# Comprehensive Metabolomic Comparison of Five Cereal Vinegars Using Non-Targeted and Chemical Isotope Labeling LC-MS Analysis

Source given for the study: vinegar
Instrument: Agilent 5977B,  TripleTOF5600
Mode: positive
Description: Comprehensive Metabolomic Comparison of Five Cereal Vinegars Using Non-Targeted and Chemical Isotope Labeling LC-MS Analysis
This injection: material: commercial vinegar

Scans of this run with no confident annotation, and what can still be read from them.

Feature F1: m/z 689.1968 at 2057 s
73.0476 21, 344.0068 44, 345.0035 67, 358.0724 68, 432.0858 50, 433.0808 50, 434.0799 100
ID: Tentative formulas, best first: C23H37N4O20+ (score 0.09, explains 91%).

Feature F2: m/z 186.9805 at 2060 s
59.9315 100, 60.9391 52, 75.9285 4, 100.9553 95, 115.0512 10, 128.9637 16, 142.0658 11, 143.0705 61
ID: Reads as inorganic or metal-containing ion.

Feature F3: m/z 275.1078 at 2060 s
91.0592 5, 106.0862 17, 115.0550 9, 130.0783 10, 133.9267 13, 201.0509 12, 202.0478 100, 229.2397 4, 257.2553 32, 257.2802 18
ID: Fragments with one fitting formula: 115.0550 C9H7+, 106.0862 C4H12NO2+.
